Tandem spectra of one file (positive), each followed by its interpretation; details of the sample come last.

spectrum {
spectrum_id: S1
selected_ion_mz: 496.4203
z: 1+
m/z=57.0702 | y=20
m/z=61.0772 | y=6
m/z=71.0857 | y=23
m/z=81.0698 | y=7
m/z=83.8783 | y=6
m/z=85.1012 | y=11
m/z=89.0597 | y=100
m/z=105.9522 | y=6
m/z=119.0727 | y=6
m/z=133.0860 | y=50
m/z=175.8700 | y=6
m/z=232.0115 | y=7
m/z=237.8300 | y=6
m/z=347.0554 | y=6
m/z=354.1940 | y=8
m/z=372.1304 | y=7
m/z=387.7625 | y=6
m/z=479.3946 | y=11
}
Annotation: Tentatively 3,6,9,12,15,18-Hexaoxadotriacontan-1-ol, CCCCCCCCCCCCCCOCCOCCOCCOCCOCCOCCO or a related isomer (C26H54O7, [M+NH4]+). Class: Organooxygen compounds. (p = 0.55). Elutes at 170 s.
Ranked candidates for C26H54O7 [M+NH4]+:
- 3,6,9,12,15,18-Hexaoxadotriacontan-1-ol, CCCCCCCCCCCCCCOCCOCCOCCOCCOCCOCCO (55%)
- none of these (45%)
Assigned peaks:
- 479.3946 = C26H55O7+ (loss of NH3)
- 85.1012 = C6H13+
- 81.0698 = C6H9+
- 71.0857 = C5H11+
- 57.0702 = C4H9+

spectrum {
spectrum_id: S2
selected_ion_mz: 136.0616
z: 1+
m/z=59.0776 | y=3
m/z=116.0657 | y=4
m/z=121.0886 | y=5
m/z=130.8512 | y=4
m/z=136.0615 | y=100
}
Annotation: Tentative composition C5H6N5+. Elutes at 345 s.

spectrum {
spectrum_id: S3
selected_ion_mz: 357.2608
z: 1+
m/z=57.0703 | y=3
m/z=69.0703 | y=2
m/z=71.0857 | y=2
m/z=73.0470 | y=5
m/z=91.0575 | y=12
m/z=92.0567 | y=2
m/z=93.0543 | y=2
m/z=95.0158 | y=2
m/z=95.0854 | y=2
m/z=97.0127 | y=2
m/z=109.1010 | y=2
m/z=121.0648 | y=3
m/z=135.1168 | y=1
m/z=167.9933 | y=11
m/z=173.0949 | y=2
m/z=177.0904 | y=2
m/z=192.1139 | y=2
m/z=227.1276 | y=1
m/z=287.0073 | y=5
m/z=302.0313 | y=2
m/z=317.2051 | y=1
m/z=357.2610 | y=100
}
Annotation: Composition C18H38NaO5+; not identified further. Another ion of the same compound would help confirm this. Elutes at 156 s.

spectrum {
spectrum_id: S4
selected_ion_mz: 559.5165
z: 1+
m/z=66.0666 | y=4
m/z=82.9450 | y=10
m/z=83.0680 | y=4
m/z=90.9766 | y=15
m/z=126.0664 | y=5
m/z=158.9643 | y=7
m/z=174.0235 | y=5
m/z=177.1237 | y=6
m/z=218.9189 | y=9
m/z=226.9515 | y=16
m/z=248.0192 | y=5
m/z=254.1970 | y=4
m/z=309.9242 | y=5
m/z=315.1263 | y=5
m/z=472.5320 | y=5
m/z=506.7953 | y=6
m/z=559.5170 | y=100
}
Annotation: Tentative composition C34H68N2NaO2+. Another ion of the same compound would help confirm this. Elutes at 349 s.

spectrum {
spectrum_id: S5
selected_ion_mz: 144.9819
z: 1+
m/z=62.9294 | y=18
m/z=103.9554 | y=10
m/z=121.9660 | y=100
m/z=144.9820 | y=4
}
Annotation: Reads as inorganic or metal-containing ion. (p = 0.80). Elutes at 208 s.

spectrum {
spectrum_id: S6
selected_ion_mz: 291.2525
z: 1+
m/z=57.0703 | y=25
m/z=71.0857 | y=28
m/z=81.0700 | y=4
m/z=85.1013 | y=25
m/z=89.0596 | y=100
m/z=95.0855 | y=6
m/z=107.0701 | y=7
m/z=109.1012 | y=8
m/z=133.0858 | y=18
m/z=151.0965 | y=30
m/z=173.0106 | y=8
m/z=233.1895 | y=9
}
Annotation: Tentatively 2-[2-(2-decoxyethoxy)ethoxy]ethanol, CCCCCCCCCCOCCOCCOCCO or a related isomer (C16H34O4, [M+H]+). Class: Organooxygen compounds. (p = 0.52). Elutes at 156 s.
Ranked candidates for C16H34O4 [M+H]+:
- 2-[2-(2-decoxyethoxy)ethoxy]ethanol, CCCCCCCCCCOCCOCCOCCO (52%)
- 2-[2-(2-decan-2-yloxyethoxy)ethoxy]ethanol, CCCCCCCCC(C)OCCOCCOCCO (4%)
- none of these (44%)
Assigned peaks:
- 151.0965 = C6H15O4+ (loss of C10H20)
- 109.1012 = C8H13+ (loss of C8H22O4)
- 107.0701 = C4H11O3+ (loss of C12H24O)
- 95.0855 = C7H11+ (loss of C9H24O4)
- 85.1013 = C6H13+
- 81.0700 = C6H9+
- 71.0857 = C5H11+
- 57.0703 = C4H9+

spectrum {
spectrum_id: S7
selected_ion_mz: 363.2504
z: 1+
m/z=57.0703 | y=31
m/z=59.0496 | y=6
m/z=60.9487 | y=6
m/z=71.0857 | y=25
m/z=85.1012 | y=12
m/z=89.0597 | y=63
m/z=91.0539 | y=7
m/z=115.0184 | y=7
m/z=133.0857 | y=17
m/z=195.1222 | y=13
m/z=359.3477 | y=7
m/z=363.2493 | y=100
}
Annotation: Fragments with one fitting formula: 133.0857 C6H13O3+, 91.0539 C7H7+, 89.0597 C4H9O2+, 85.1012 C6H13+, 71.0857 C5H11+, 59.0496 C3H7O+, 57.0703 C4H9+. Often a marker: 133.0857 (polyethylene glycol unit), 89.0597 (polyethylene glycol unit); isomers are possible. Ranked ion formulas (unconfirmed): C20H36NaO4+ (73% of fragment height). Elutes at 161 s.

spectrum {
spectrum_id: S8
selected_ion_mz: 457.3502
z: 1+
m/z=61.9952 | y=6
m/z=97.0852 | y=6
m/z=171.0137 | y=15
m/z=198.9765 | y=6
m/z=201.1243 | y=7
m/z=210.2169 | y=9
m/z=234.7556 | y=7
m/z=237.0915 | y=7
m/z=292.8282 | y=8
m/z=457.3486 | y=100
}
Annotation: Composition C24H50NaO6+; not identified further. Another ion of the same compound would help confirm this. Elutes at 170 s.

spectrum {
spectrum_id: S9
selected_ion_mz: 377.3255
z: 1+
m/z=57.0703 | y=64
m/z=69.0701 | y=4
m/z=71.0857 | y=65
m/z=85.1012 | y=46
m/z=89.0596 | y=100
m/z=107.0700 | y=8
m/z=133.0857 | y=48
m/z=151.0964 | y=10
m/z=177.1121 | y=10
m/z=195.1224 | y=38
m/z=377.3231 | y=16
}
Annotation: Tentatively 2-[2-[2-(2-tridecoxyethoxy)ethoxy]ethoxy]ethanol, CCCCCCCCCCCCCOCCOCCOCCOCCO or a related isomer (C21H44O5, [M+H]+). Class: Organooxygen compounds. (p = 0.58). Elutes at 162 s.
Ranked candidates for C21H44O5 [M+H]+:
- 2-[2-[2-(2-tridecoxyethoxy)ethoxy]ethoxy]ethanol, CCCCCCCCCCCCCOCCOCCOCCOCCO (58%)
- none of these (42%)
Assigned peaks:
- 377.3231 = precursor
- 195.1224 = C8H19O5+ (loss of C13H26)
- 151.0964 = C6H15O4+
- 107.0700 = C4H11O3+
- 85.1012 = C6H13+
- 71.0857 = C5H11+
- 69.0701 = C5H9+
- 57.0703 = C4H9+

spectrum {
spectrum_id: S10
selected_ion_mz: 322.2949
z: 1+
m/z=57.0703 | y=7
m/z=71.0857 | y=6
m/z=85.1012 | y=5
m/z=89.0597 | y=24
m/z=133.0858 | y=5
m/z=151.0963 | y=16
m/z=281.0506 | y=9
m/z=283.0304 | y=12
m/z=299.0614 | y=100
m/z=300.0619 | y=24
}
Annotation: Reads as siloxane background ion. (p = 0.95). Elutes at 160 s.

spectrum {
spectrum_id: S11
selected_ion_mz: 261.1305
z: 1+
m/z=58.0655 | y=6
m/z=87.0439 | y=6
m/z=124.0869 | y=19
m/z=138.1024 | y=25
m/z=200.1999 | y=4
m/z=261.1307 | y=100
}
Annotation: Fragments with one fitting formula: 138.1024 C7H12N3+, 124.0869 C6H10N3+, 58.0655 C3H8N+. Ranked ion formulas (unconfirmed): C8H17N6O4+ (88% of fragment height). Elutes at 351 s.

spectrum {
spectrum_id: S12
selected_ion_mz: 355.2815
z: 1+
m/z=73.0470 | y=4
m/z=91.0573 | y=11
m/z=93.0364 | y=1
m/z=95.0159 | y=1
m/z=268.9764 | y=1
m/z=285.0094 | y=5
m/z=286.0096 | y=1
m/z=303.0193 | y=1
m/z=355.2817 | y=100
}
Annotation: Composition C19H40NaO4+; not identified further. Another ion of the same compound would help confirm this. Elutes at 162 s.

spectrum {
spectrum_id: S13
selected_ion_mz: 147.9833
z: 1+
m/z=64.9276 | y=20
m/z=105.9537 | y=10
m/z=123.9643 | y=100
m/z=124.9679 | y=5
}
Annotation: Reads as inorganic or metal-containing ion. (p = 0.80). Elutes at 291 s.

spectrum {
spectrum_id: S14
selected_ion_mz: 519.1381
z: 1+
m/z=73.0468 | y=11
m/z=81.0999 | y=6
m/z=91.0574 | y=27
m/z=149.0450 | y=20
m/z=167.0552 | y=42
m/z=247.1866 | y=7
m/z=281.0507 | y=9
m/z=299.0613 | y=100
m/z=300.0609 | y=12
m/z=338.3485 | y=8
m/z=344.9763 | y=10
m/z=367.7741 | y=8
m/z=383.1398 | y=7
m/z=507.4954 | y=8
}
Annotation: Reads as siloxane background ion. (p = 0.95). Elutes at 165 s.

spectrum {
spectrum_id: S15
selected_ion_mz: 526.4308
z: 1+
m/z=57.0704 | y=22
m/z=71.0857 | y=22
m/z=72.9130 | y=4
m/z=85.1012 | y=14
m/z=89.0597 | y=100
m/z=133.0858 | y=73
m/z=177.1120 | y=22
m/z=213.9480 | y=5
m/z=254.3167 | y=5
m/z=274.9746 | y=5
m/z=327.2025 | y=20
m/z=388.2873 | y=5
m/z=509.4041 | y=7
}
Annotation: Tentatively CCCCCCCCCCCCCOCCOCCOCCOCCOCCOCCOCCO or a related isomer (C27H56O8, [M+NH4]+). Class: Organooxygen compounds. (p = 0.70). Elutes at 164 s.
Ranked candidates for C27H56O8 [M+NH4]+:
- CCCCCCCCCCCCCOCCOCCOCCOCCOCCOCCOCCO (70%)
- CC(C)CCCCCCCCCCOCCOCCOCCOCCOCCOCCOCCO (4%)
- none of these (26%)
Assigned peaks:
- 509.4041 = C27H57O8+ (loss of NH3)
- 85.1012 = C6H13+
- 71.0857 = C5H11+
- 57.0704 = C4H9+

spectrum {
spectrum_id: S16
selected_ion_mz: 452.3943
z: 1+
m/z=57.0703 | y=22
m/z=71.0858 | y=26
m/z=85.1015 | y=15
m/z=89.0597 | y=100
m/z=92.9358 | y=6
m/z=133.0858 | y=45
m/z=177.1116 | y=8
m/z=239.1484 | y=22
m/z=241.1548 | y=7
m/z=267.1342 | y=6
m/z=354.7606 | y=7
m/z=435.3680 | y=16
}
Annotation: Tentatively CCCCCCCCCCCCCCOCCOCCOCCOCCOCCO or a related isomer (C24H50O6, [M+NH4]+). Class: Organooxygen compounds. (p = 0.54). Elutes at 169 s.
Ranked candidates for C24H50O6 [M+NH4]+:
- CCCCCCCCCCCCCCOCCOCCOCCOCCOCCO (54%)
- none of these (46%)
Assigned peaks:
- 435.3680 = C24H51O6+ (loss of NH3)
- 239.1484 = C10H23O6+
- 85.1015 = C6H13+
- 71.0858 = C5H11+
- 57.0703 = C4H9+

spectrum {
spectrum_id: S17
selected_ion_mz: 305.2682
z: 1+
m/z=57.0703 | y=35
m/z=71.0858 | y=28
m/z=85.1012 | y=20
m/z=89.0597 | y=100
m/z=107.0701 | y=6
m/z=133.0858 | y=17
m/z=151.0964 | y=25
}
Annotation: [M+H]+ of C17H36O4; probably 2-[2-(2-undecoxyethoxy)ethoxy]ethanol, CCCCCCCCCCCOCCOCCOCCO or a near isomer. Class: Organooxygen compounds. (p = 0.71). Elutes at 159 s.
Ranked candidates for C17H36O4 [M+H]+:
- 2-[2-(2-undecoxyethoxy)ethoxy]ethanol, CCCCCCCCCCCOCCOCCOCCO (71%)
- 2-[2-[2-(2-methyldecoxy)ethoxy]ethoxy]ethanol, CCCCCCCCC(C)COCCOCCOCCO (4%)
- none of these (25%)
Assigned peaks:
- 151.0964 = C6H15O4+ (loss of C11H22)
- 107.0701 = C4H11O3+ (loss of C13H26O)
- 85.1012 = C6H13+
- 71.0858 = C5H11+
- 57.0703 = C4H9+

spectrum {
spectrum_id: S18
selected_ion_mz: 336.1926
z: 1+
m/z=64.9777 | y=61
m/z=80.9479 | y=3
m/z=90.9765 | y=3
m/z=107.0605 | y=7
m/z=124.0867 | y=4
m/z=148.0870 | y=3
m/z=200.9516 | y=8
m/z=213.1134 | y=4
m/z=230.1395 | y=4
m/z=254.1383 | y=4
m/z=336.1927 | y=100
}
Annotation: Fragments with one fitting formula: 124.0867 C6H10N3+, 107.0605 C6H7N2+. Elutes at 350 s.

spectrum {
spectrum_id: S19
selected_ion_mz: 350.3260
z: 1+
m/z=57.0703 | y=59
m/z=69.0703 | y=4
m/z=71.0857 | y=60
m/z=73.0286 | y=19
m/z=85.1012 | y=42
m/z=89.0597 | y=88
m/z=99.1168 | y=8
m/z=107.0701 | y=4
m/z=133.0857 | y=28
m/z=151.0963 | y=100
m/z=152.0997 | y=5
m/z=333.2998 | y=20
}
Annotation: Tentatively 2-[2-(2-tridecoxyethoxy)ethoxy]ethanol, CCCCCCCCCCCCCOCCOCCOCCO or a related isomer (C19H40O4, [M+NH4]+). Class: Organooxygen compounds. (p = 0.58). Elutes at 163 s.
Ranked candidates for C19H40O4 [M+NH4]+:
- 2-[2-(2-tridecoxyethoxy)ethoxy]ethanol, CCCCCCCCCCCCCOCCOCCOCCO (58%)
- 2-[2-[2-(11-methyldodecoxy)ethoxy]ethoxy]ethanol, CC(C)CCCCCCCCCCOCCOCCOCCO (7%)
- none of these (35%)
Assigned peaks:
- 333.2998 = C19H41O4+ (loss of NH3)
- 151.0963 = C6H15O4+ (loss of C13H29N)
- 107.0701 = C4H11O3+
- 99.1168 = C7H15+
- 85.1012 = C6H13+
- 73.0286 = C3H5O2+
- 71.0857 = C5H11+
- 69.0703 = C5H9+
- 57.0703 = C4H9+

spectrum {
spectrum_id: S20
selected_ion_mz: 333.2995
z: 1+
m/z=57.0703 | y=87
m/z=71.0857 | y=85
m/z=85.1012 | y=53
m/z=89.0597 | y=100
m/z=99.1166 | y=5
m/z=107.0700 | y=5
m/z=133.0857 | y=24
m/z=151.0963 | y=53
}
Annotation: Tentatively 2-[2-(2-tridecoxyethoxy)ethoxy]ethanol, CCCCCCCCCCCCCOCCOCCOCCO or a related isomer (C19H40O4, [M+H]+). Class: Organooxygen compounds. (p = 0.65). Elutes at 163 s.
Ranked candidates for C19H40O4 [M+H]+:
- 2-[2-(2-tridecoxyethoxy)ethoxy]ethanol, CCCCCCCCCCCCCOCCOCCOCCO (65%)
- 2-[2-[2-(11-methyldodecoxy)ethoxy]ethoxy]ethanol, CC(C)CCCCCCCCCCOCCOCCOCCO (4%)
- none of these (31%)
Assigned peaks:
- 151.0963 = C6H15O4+ (loss of C13H26)
- 107.0700 = C4H11O3+
- 99.1166 = C7H15+
- 85.1012 = C6H13+
- 71.0857 = C5H11+
- 57.0703 = C4H9+

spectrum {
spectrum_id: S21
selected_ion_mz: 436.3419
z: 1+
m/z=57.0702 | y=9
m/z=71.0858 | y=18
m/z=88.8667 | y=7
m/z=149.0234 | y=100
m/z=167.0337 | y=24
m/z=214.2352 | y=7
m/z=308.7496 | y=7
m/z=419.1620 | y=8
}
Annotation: Ion C26H46NO4+, likely [M+NH4]+ of C26H42O4; structure open. Class: Benzene and substituted derivatives. (p = 0.92). Elutes at 177 s.
Ranked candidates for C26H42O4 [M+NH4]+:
- Dinonyl phthalate, CCCCCCCCCOC(=O)c1ccccc1C(=O)OCCCCCCCCC (11%)
- Octyl decyl phthalate, CCCCCCCCCCOC(=O)c1ccccc1C(=O)OCCCCCCCC (5%)
- 1-O-heptyl 2-O-undecyl benzene-1,2-dicarboxylate, CCCCCCCCCCCOC(=O)c1ccccc1C(=O)OCCCCCCC (4%)
- bis(2-ethylheptyl) benzene-1,2-dicarboxylate, CCCCCC(CC)COC(=O)c1ccccc1C(=O)OCC(CC)CCCCC (3%)
- none of these (77%)
Assigned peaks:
- 167.0337 = C8H7O4+
- 149.0234 = C8H5O3+
- 71.0858 = C5H11+
- 57.0702 = C4H9+

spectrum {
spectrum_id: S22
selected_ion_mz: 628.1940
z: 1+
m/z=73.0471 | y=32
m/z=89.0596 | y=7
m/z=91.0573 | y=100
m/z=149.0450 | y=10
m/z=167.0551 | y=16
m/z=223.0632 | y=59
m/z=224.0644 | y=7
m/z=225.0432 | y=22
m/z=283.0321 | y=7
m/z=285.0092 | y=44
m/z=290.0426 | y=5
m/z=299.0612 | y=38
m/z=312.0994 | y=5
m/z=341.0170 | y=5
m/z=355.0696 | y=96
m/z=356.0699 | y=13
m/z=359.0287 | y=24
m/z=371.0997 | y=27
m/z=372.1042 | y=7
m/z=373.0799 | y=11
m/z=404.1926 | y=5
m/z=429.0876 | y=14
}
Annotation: Reads as siloxane background ion. (p = 0.95). Elutes at 163 s.

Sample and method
MS platform: Q Exactive
Sample: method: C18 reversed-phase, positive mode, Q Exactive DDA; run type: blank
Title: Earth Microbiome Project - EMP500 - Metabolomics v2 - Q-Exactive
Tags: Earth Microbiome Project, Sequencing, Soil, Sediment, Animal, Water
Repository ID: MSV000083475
